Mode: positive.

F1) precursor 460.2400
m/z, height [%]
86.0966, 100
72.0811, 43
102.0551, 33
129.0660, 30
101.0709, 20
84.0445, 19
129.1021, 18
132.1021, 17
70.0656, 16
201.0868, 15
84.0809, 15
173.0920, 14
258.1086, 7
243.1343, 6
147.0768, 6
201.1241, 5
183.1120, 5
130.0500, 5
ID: C19H34N5O8+; most likely C19H33N5O8 as [M+H]+. No structure assigned. It comes off at 1.1 min.
Peak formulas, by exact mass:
  70.0656 C4H8N+
  72.0811 C4H10N+
  84.0445 C4H6NO+
  84.0809 C5H10N+
  86.0966 C5H12N+
  101.0709 C4H9N2O+
  102.0551 C4H8NO2+
  129.0660 C5H9N2O2+
  129.1021 C6H13N2O+
  130.0500 C5H8NO3+
  132.1021 C6H14NO2+
  147.0768 C5H11N2O3+
  173.0920 C7H13N2O3+
  201.0868 C8H13N2O4+
  201.1241 C9H17N2O3+
  243.1343 C11H19N2O4+
  258.1086 C10H16N3O5+

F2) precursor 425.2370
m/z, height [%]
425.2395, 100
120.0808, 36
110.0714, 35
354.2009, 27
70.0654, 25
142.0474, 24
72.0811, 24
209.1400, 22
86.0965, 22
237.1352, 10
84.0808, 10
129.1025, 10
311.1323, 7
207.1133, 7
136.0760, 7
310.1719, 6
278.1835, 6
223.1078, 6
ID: Best ion formula, uncertain: C18H34N4NaO6+. It comes off at 1.2 min.
Peak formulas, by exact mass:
  70.0654 C4H8N+
  72.0811 C4H10N+
  84.0808 C5H10N+
  86.0965 C5H12N+
  110.0714 C5H8N3+
  120.0808 C8H10N+
  129.1025 C6H13N2O+
  136.0760 C8H10NO+
  142.0474 C4H9NNaO3+
  207.1133 C11H15N2O2+
  209.1400 C10H17N4O+
  223.1078 C11H15N2O3+
  237.1352 C11H17N4O2+
  278.1835 C13H25N3NaO2+
  311.1323 C11H20N4NaO5+
  354.2009 C15H29N3NaO5+ loss of C3H5NO
  425.2395 C18H34N4NaO6+ (precursor)

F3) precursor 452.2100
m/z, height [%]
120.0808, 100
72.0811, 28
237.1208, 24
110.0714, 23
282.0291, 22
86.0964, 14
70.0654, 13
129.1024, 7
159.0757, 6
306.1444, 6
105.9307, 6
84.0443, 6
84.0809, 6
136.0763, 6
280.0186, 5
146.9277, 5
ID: Small ions: 136.0763 C8H10NO+, 129.1024 C6H13N2O+, 120.0808 C8H10N+, 110.0714 C5H8N3+, 86.0964 C5H12N+, 84.0809 C5H10N+, 84.0443 C4H6NO+, 72.0811 C4H10N+, 70.0654 C4H8N+. It comes off at 1.2 min.

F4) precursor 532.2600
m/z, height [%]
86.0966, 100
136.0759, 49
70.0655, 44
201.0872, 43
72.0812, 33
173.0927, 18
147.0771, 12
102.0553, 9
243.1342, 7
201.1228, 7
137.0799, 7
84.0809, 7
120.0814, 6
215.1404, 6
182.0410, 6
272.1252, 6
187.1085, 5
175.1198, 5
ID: Best ion formula, uncertain: C22H38N5O10+. It comes off at 1.3 min.
Peak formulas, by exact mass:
  70.0655 C4H8N+
  72.0812 C4H10N+
  84.0809 C5H10N+
  86.0966 C5H12N+
  102.0553 C4H8NO2+
  120.0814 C8H10N+
  136.0759 C8H10NO+
  147.0771 C5H11N2O3+
  173.0927 C7H13N2O3+
  175.1198 C6H15N4O2+
  182.0410 C3H8N3O6+
  187.1085 C8H15N2O3+
  201.0872 C8H13N2O4+
  201.1228 C9H17N2O3+
  243.1342 C11H19N2O4+
  272.1252 C11H18N3O5+

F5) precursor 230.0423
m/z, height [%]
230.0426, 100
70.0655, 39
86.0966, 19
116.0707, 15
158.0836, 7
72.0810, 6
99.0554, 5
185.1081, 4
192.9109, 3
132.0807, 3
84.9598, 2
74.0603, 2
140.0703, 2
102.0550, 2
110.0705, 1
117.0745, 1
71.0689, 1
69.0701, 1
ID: Best ion formula, uncertain: C10H9NNaO4+. Another ion of the same compound would help confirm this. It comes off at 1.2 min.

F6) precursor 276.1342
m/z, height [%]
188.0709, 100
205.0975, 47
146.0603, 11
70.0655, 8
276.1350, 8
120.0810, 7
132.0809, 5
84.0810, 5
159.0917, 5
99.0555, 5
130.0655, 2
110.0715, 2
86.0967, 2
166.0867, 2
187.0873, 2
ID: [M+H]+ of C14H17N3O3; probably Alanyl-tryptophan, CC(N)C(=O)NC(Cc1c[nH]c2ccccc12)C(=O)O or a near isomer. Class: Carboxylic acids and derivatives. It comes off at 1.3 min.
Peak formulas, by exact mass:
  70.0655 C4H8N+
  84.0810 C5H10N+
  99.0555 C4H7N2O+
  120.0810 C8H10N+
  132.0809 C9H10N+
  146.0603 C9H8NO+
  159.0917 C10H11N2+
  188.0709 C11H10NO2+ loss of C3H8N2O
  205.0975 C11H13N2O2+ loss of C3H5NO
  276.1350 C14H18N3O3+ (precursor)
Possible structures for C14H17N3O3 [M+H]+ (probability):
  Alanyl-tryptophan, CC(N)C(=O)NC(Cc1c[nH]c2ccccc12)C(=O)O: 0.73
  not listed: 0.27

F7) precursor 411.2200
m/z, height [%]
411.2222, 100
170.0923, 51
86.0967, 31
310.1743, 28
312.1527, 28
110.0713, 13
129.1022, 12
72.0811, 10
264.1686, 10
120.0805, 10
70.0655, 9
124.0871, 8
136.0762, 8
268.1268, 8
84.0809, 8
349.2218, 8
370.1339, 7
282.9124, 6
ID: C17H32N4NaO6+; most likely C17H32N4O6 as [M+Na]+. No structure assigned. A better scan would help confirm this. It comes off at 1.2 min.
Peak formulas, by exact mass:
  70.0655 C4H8N+
  72.0811 C4H10N+
  84.0809 C5H10N+
  86.0967 C5H12N+
  110.0713 C5H8N3+
  120.0805 C8H10N+
  124.0871 C6H10N3+
  129.1022 C6H13N2O+
  136.0762 C8H10NO+
  170.0923 C7H12N3O2+
  264.1686 C12H23N3NaO2+
  268.1268 C10H19N3NaO4+
  310.1743 C13H25N3NaO4+
  312.1527 C12H23N3NaO5+ loss of C5H9NO
  349.2218 C16H30N4NaO3+ loss of CH2O3
  411.2222 C17H32N4NaO6+ (precursor)

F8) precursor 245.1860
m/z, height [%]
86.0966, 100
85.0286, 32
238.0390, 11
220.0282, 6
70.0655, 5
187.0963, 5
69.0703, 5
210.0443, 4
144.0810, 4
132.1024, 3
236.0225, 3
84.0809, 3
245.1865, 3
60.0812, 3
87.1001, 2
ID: Tentatively Leucylleucine, CC(C)CC(N)C(=O)NC(CC(C)C)C(=O)O or a related isomer (C12H24N2O3, [M+H]+). Class: Carboxylic acids and derivatives. It comes off at 1.2 min.
Peak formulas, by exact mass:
  69.0703 C5H9+
  70.0655 C4H8N+
  85.0286 C4H5O2+
  86.0966 C5H12N+
  245.1865 C12H25N2O3+ (precursor)
Possible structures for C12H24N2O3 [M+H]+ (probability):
  Leucylleucine, CC(C)CC(N)C(=O)NC(CC(C)C)C(=O)O: 0.54
  H-Leu-Ile-OH, CCC(C)C(NC(=O)C(N)CC(C)C)C(=O)O: 0.05
  H-Ile-Leu-OH, CCC(C)C(N)C(=O)NC(CC(C)C)C(=O)O: 0.04
  Isoleucylisoleucine, CCC(C)C(N)C(=O)NC(C(=O)O)C(C)CC: 0.03
  not listed: 0.34

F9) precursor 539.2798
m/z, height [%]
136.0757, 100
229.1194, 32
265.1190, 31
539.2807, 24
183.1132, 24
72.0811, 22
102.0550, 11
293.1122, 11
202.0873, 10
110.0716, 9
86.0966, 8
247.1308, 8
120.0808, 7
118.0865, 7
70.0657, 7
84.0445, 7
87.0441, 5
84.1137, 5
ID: C22H40N6NaO8+; most likely C22H40N6O8 as [M+Na]+. No structure assigned. A better scan would help confirm this. It comes off at 1.2 min.
Peak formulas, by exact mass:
  70.0657 C4H8N+
  72.0811 C4H10N+
  84.0445 C4H6NO+
  86.0966 C5H12N+
  87.0441 C4H7O2+
  102.0550 C4H8NO2+
  110.0716 C5H8N3+
  118.0865 C5H12NO2+
  120.0808 C8H10N+
  136.0757 C8H10NO+
  183.1132 C9H15N2O2+
  202.0873 C12H12NO2+
  539.2807 C22H40N6NaO8+ (precursor)

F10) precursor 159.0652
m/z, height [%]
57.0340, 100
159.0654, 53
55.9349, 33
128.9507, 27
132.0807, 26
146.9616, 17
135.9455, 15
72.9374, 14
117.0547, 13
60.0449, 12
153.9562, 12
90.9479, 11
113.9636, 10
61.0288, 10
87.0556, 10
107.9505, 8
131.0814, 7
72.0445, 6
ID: Best ion formula, uncertain: C7H11O4+. Possibly formed in the source. It comes off at 1.2 min.

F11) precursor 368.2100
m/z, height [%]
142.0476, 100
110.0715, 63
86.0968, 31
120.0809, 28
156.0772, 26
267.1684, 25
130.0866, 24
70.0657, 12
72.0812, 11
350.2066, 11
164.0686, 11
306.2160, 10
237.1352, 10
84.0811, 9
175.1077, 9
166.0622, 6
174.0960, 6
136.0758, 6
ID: Small ions: 156.0772 C6H10N3O2+, 136.0758 C8H10NO+, 130.0866 C6H12NO2+, 120.0809 C8H10N+, 110.0715 C5H8N3+, 86.0968 C5H12N+, 84.0811 C5H10N+, 72.0812 C4H10N+, 70.0657 C4H8N+. It comes off at 1.2 min.

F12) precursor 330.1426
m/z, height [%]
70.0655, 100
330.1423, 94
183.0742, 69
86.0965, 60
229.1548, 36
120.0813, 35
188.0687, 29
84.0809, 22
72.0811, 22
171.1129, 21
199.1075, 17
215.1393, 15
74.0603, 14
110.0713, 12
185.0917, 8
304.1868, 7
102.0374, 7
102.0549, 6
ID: C15H21N3NaO4+; most likely C15H21N3O4 as [M+Na]+. No structure assigned. Another ion of the same compound would help confirm this. It comes off at 1.2 min.
Peak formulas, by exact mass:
  70.0655 C4H8N+
  72.0811 C4H10N+
  74.0603 C3H8NO+
  84.0809 C5H10N+
  86.0965 C5H12N+
  102.0549 C4H8NO2+
  110.0713 C5H8N3+
  120.0813 C8H10N+
  171.1129 C8H15N2O2+
  183.0742 C6H12N2NaO3+
  185.0917 C8H13N2O3+
  188.0687 C9H11NNaO2+
  199.1075 C9H15N2O3+
  215.1393 C10H19N2O3+
  330.1423 C15H21N3NaO4+ (precursor)

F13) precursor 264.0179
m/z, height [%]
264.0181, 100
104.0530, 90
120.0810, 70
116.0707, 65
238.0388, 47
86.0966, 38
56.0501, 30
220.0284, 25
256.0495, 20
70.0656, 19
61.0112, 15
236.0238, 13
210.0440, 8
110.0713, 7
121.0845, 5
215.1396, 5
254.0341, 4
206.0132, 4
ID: Formula candidates: C8H10NO7S+ (54% of fragment height). Precursor loses CO to 236.0238, CO2 to 220.0284. Small ions: 70.0656 C4H8N+, 56.0501 C3H6N+. It comes off at 1.3 min.

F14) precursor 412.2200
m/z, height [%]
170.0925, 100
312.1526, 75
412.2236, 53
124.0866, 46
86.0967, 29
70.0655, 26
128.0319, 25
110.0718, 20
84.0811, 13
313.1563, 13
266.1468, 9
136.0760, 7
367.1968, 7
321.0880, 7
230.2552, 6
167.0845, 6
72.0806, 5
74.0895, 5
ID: Small ions: 170.0925 C7H12N3O2+, 136.0760 C8H10NO+, 124.0866 C6H10N3+, 86.0967 C5H12N+, 84.0811 C5H10N+, 72.0806 C4H10N+, 70.0655 C4H8N+. It comes off at 1.3 min.

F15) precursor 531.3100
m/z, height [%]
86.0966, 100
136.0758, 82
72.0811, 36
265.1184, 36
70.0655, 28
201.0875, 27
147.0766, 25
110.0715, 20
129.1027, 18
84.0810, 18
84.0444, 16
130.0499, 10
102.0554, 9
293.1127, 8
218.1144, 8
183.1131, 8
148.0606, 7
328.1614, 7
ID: Small ions: 148.0606 C5H10NO4+, 147.0766 C5H11N2O3+, 136.0758 C8H10NO+, 130.0499 C5H8NO3+, 129.1027 C6H13N2O+, 110.0715 C5H8N3+, 102.0554 C4H8NO2+, 86.0966 C5H12N+, 84.0810 C5H10N+, 84.0444 C4H6NO+, 72.0811 C4H10N+, 70.0655 C4H8N+. It comes off at 1.3 min.

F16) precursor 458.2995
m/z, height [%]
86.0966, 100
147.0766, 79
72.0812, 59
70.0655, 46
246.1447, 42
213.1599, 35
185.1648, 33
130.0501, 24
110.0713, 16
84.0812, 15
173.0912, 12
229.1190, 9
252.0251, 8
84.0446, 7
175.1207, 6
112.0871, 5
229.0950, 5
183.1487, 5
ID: Small ions: 147.0766 C5H11N2O3+, 130.0501 C5H8NO3+, 112.0871 C5H10N3+, 110.0713 C5H8N3+, 86.0966 C5H12N+, 84.0812 C5H10N+, 84.0446 C4H6NO+, 72.0812 C4H10N+, 70.0655 C4H8N+. It comes off at 1.2 min.

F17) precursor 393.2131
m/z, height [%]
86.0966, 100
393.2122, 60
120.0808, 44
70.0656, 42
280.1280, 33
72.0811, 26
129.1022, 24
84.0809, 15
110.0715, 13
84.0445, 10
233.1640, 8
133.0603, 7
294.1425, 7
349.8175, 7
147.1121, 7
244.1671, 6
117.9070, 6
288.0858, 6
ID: Tentatively Leu-Phe-Asn, CC(C)CC(N)C(=O)NC(Cc1ccccc1)C(=O)NC(CC(N)=O)C(=O)O or a related isomer (C19H28N4O5, [M+H]+). Class: Polypeptides. A better scan would help confirm this. It comes off at 1.3 min.
Peak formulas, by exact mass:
  70.0656 C4H8N+
  72.0811 C4H10N+
  84.0445 C4H6NO+
  84.0809 C5H10N+
  86.0966 C5H12N+
  110.0715 C5H8N3+
  120.0808 C8H10N+
  129.1022 C6H13N2O+
  133.0603 C4H9N2O3+
  147.1121 C6H15N2O2+
  393.2122 C19H29N4O5+ (precursor)

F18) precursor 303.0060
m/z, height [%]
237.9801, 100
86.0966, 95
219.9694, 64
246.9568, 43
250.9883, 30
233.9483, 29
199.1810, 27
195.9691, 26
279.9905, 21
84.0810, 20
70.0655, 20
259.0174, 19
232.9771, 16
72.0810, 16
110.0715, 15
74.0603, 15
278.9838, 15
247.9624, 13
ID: Likely inorganic or metal-containing ion. It comes off at 1.3 min.

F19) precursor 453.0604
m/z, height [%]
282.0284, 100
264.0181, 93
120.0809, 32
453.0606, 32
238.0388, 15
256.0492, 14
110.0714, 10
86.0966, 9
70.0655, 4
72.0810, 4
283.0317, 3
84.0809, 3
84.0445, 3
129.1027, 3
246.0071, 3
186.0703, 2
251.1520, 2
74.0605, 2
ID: Formula candidates: C18H17N2O10S+ (87% of fragment height). If right, neutral C18H16N2O10S, [M+H]+. Under C18H17N2O10S+: main product ions: 282.0284 C8H12NO8S+, 264.0181 C8H10NO7S+, 120.0809 C8H10N+. It comes off at 1.2 min.

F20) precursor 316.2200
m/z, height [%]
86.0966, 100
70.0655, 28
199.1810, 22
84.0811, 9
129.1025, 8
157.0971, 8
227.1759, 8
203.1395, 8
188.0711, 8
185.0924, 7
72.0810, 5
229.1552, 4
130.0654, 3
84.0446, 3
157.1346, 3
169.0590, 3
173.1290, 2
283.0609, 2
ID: Small ions: 86.0966 C5H12N+, 84.0811 C5H10N+, 70.0655 C4H8N+. It comes off at 1.2 min.

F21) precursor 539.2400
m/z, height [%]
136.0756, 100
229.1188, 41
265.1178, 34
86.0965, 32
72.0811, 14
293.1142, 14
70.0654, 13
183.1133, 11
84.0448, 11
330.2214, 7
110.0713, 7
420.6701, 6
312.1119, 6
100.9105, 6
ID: Small ions: 136.0756 C8H10NO+, 110.0713 C5H8N3+, 86.0965 C5H12N+, 84.0448 C4H6NO+, 72.0811 C4H10N+, 70.0654 C4H8N+. It comes off at 1.2 min.

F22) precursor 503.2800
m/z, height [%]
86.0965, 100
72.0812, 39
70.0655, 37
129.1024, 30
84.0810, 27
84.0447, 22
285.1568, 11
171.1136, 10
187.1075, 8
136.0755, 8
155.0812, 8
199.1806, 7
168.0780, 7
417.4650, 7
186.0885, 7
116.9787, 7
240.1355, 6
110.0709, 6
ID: Small ions: 136.0755 C8H10NO+, 129.1024 C6H13N2O+, 110.0709 C5H8N3+, 86.0965 C5H12N+, 84.0810 C5H10N+, 84.0447 C4H6NO+, 72.0812 C4H10N+, 70.0655 C4H8N+. It comes off at 1.2 min.

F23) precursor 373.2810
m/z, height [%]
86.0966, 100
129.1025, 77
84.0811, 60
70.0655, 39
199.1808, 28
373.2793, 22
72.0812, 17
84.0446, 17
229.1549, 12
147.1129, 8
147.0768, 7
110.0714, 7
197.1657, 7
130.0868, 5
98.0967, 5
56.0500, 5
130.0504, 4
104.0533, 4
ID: Tentatively Lys-Ile-Leu, CCC(C)C(NC(=O)C(N)CCCCN)C(=O)NC(CC(C)C)C(=O)O or a related isomer (C18H36N4O4, [M+H]+). Class: Polypeptides. It comes off at 1.2 min.
Peak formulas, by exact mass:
  56.0500 C3H6N+
  70.0655 C4H8N+
  72.0812 C4H10N+
  84.0446 C4H6NO+
  84.0811 C5H10N+
  86.0966 C5H12N+
  98.0967 C6H12N+
  110.0714 C5H8N3+
  129.1025 C6H13N2O+
  130.0504 C5H8NO3+
  130.0868 C6H12NO2+
  147.0768 C5H11N2O3+
  147.1129 C6H15N2O2+
  197.1657 C11H21N2O+
  199.1808 C11H23N2O+
  229.1549 C11H21N2O3+
  373.2793 C18H37N4O4+ (precursor)

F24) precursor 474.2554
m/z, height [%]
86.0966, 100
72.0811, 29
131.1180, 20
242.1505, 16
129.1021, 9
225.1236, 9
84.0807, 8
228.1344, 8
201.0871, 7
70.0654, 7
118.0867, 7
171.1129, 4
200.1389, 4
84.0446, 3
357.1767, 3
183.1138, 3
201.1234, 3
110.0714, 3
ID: C20H36N5O8+; most likely C20H35N5O8 as [M+H]+. No structure assigned. It comes off at 1.1 min.
Peak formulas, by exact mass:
  70.0654 C4H8N+
  72.0811 C4H10N+
  84.0807 C5H10N+
  86.0966 C5H12N+
  118.0867 C5H12NO2+
  129.1021 C6H13N2O+
  131.1180 C6H15N2O+
  201.0871 C8H13N2O4+
  225.1236 C11H17N2O3+
  228.1344 C10H18N3O3+
  242.1505 C11H20N3O3+
Possible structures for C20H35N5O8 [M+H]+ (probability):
  CC(C)CC(N)C(=O)NC(CCC(=O)O)C(=O)NC(CC(N)=O)C(=O)NC(C(=O)O)C(C)C (in silico): 0.12
  not listed: 0.88

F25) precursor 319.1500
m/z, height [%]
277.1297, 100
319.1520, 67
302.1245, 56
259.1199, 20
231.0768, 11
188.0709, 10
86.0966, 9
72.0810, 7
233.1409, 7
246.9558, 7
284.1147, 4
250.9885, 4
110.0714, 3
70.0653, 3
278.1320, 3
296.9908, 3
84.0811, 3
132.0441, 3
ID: Best ion formula, uncertain: C14H19N6O3+. It comes off at 1.3 min.
Peak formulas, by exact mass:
  72.0810 C4H10N+
  86.0966 C5H12N+
  188.0709 C11H10NO2+
  231.0768 C12H11N2O3+ loss of C2H8N4
  233.1409 C12H17N4O+ loss of C2H2N2O2
  259.1199 C13H15N4O2+ loss of CH4N2O
  277.1297 C13H17N4O3+ loss of CH2N2
  302.1245 C14H16N5O3+ loss of NH3
  319.1520 C14H19N6O3+ (precursor)

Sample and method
Source: Mus musculus
Instrument: Q Exactive
Extract: methanol-water (1:1)
Method: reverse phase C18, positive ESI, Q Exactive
Material: colon
Data set: ABX 3D Mouse Plates 1-16
